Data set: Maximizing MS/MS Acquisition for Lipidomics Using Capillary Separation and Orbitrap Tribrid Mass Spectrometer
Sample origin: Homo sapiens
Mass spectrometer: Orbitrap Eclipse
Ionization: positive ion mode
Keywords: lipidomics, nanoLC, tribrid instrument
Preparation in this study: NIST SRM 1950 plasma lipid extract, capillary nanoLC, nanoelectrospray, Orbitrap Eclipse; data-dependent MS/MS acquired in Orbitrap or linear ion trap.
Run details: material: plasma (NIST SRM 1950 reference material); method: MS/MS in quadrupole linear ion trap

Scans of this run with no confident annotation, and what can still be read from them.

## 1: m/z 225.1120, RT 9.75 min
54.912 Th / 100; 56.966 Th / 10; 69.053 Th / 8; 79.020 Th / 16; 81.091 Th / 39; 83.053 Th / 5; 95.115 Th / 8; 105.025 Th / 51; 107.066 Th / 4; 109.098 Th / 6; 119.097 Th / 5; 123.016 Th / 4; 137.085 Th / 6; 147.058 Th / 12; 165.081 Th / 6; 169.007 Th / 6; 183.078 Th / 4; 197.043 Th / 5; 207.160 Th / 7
Composition C12H17O4+; not identified further. A better scan would help confirm this.

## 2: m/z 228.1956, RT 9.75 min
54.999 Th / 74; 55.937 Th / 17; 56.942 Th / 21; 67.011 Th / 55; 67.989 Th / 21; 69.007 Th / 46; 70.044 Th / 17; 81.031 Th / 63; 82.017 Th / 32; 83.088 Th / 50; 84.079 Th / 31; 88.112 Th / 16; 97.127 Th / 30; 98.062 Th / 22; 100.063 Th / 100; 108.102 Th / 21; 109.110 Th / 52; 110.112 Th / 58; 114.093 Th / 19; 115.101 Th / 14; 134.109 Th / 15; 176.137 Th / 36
Best ion formula, uncertain: C13H26NO2+. Some main peaks are unassigned, so the spectrum may be mixed.

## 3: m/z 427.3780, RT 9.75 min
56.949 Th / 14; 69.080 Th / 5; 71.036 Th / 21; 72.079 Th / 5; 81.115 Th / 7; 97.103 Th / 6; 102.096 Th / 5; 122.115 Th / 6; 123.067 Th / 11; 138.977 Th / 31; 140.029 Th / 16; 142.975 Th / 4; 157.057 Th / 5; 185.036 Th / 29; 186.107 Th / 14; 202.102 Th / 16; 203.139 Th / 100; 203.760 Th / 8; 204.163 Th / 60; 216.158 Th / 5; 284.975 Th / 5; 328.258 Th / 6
Composition C26H51O4+; not identified further. A better scan would help confirm this. Some main peaks are unassigned, so the spectrum may be mixed.

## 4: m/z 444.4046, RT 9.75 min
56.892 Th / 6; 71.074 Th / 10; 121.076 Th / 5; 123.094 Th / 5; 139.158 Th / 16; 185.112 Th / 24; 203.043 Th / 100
Best ion formula, uncertain: C26H54NO4+. Some main peaks are unassigned, so the spectrum may be mixed.

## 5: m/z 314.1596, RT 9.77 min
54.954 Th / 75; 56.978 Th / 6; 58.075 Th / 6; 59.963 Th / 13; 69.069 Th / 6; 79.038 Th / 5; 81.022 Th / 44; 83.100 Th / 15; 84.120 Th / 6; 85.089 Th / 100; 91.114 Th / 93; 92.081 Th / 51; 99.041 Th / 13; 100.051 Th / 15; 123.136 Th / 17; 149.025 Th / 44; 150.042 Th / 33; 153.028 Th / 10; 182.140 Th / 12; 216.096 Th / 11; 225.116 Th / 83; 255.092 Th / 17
Best ion formula, uncertain: C15H24NO6+.

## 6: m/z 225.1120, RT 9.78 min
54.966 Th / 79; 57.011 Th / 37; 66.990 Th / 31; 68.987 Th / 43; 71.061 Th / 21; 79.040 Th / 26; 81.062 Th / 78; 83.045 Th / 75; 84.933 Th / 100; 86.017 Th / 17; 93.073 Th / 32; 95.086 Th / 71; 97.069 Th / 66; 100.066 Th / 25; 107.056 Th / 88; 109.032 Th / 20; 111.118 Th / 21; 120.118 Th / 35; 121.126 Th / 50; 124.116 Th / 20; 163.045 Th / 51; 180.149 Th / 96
Composition C12H17O4+; not identified further. A better scan would help confirm this. Some main peaks are unassigned, so the spectrum may be mixed.

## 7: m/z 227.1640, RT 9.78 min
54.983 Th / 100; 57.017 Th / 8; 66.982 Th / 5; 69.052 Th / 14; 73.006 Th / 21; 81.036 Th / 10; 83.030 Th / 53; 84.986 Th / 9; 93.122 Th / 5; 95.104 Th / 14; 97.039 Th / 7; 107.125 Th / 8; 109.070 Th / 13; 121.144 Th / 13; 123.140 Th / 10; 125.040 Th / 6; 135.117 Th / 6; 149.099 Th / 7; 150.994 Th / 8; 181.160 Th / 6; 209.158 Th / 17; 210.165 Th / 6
No formula scored well. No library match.

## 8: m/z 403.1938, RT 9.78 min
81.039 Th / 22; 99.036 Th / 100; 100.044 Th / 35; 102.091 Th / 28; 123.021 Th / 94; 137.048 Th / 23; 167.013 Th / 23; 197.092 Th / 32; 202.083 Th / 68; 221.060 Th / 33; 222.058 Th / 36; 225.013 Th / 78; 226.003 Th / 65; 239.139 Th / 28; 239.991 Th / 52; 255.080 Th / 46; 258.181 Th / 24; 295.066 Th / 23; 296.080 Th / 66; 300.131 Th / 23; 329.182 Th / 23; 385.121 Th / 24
No formula scored well. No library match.

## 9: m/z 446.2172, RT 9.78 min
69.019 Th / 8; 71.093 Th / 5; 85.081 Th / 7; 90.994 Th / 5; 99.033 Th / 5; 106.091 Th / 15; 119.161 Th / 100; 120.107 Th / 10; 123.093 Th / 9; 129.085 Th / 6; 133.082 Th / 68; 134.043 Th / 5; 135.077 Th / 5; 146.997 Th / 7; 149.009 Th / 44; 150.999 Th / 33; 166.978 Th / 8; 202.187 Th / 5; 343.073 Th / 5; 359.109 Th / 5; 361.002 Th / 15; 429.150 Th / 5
Best ion formula, uncertain: C24H32NO7+. A better scan would help confirm this. Some main peaks are unassigned, so the spectrum may be mixed.

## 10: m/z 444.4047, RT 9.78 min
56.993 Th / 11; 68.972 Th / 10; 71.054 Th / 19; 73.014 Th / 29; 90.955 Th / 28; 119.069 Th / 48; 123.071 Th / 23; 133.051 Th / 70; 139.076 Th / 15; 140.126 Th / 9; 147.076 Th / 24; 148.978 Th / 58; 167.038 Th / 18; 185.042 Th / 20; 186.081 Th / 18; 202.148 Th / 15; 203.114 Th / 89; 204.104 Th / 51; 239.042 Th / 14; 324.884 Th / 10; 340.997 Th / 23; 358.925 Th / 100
Best ion formula, uncertain: C26H54NO4+. Some main peaks are unassigned, so the spectrum may be mixed.

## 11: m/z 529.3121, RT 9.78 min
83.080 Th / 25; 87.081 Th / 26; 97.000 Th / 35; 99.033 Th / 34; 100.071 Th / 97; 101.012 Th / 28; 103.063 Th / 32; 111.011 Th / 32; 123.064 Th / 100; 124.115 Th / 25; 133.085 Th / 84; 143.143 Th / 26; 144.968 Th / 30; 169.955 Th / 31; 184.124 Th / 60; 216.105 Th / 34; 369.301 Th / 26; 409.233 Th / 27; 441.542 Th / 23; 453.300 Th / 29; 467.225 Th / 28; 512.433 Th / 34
No formula scored well. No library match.

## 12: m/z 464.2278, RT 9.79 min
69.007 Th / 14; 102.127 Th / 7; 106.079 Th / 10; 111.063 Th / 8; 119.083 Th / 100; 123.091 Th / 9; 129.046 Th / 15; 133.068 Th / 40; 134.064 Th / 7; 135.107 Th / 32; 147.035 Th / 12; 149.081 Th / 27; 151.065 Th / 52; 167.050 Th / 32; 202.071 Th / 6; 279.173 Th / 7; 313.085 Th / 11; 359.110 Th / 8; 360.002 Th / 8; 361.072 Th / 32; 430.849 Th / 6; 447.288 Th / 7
Composition C24H34NO8+; not identified further. A better scan would help confirm this. Some main peaks are unassigned, so the spectrum may be mixed.

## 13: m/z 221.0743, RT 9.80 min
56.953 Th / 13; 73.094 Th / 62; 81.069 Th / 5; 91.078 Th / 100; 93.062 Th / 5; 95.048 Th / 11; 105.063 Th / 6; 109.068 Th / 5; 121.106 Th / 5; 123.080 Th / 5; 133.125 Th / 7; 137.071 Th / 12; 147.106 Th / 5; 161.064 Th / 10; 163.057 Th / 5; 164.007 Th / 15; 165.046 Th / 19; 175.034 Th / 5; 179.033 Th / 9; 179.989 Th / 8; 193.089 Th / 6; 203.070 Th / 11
Reads as metal adduct ion. A better scan would help confirm this.

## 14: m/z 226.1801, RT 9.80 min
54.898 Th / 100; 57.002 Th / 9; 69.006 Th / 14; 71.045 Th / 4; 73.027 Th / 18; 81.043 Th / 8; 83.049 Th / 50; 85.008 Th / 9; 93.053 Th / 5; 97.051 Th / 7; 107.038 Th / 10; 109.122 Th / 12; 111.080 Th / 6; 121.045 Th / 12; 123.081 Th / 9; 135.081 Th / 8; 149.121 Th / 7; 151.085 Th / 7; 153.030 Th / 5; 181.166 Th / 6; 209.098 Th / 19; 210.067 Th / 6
Best ion formula, uncertain: C13H24NO2+. Some main peaks are unassigned, so the spectrum may be mixed.

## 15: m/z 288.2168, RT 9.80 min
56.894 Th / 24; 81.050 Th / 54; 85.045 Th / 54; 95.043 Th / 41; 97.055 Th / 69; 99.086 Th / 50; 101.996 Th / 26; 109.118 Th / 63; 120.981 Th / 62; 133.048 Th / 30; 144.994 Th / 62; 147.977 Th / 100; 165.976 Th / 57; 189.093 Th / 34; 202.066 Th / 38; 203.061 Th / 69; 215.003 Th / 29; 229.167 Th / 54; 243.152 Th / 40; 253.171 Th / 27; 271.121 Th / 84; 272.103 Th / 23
Best ion formula, uncertain: C15H30NO4+. Some main peaks are unassigned, so the spectrum may be mixed.

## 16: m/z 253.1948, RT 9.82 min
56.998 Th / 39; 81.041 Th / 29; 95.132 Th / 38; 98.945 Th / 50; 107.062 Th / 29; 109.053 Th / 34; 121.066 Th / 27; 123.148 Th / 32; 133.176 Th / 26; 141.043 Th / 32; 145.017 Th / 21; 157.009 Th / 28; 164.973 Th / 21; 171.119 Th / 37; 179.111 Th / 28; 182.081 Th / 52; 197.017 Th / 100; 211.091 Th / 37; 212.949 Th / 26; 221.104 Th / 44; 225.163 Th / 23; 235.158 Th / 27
Precursor loses C2H4 to 225.163. No formula scored well. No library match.

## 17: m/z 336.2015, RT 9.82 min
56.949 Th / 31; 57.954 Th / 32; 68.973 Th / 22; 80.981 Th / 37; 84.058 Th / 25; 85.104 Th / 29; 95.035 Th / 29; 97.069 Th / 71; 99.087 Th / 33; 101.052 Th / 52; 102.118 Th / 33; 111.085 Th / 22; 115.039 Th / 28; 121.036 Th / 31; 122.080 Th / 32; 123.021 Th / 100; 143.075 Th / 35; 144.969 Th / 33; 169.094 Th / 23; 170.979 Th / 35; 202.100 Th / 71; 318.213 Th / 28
No formula scored well. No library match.

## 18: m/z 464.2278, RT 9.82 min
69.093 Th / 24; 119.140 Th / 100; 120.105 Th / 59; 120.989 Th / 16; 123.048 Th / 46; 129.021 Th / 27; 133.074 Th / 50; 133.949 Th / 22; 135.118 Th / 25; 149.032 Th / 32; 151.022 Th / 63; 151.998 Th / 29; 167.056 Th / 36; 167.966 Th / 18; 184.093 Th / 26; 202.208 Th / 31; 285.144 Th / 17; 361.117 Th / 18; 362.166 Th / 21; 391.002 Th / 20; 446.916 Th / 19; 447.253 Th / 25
Composition C24H34NO8+; not identified further. A better scan would help confirm this. Some main peaks are unassigned, so the spectrum may be mixed.

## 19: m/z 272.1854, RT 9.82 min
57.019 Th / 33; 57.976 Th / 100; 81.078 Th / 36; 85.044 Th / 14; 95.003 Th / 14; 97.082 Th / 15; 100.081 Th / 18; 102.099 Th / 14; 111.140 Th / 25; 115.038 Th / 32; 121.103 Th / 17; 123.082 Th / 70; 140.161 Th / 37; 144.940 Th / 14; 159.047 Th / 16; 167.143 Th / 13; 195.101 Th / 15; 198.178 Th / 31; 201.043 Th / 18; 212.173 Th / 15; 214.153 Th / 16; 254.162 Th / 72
No formula scored well. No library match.

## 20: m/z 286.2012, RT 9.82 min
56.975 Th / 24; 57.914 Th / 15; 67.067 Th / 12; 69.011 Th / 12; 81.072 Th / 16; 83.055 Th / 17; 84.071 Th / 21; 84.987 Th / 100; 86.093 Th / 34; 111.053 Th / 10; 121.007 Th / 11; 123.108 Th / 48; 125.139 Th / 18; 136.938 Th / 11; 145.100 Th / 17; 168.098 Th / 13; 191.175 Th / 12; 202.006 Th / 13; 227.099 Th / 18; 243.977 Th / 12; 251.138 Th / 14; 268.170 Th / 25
Composition C15H28NO4+; not identified further. A better scan would help confirm this. Some main peaks are unassigned, so the spectrum may be mixed.

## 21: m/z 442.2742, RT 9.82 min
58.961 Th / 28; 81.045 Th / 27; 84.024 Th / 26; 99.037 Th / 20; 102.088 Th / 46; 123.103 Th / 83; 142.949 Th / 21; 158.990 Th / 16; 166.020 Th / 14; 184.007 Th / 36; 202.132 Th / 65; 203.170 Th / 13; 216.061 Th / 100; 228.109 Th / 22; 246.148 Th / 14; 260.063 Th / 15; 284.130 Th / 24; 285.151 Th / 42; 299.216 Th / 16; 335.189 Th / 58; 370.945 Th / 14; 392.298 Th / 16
No formula scored well. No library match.

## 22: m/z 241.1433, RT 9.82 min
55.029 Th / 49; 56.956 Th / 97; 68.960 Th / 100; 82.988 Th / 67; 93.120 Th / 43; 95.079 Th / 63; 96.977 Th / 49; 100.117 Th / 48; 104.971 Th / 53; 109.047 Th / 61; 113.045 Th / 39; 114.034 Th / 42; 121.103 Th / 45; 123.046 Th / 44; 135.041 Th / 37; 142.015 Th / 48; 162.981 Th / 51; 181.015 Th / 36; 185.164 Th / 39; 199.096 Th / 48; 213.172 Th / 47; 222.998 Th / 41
Precursor loses C3H6 to 199.096. No formula scored well. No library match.
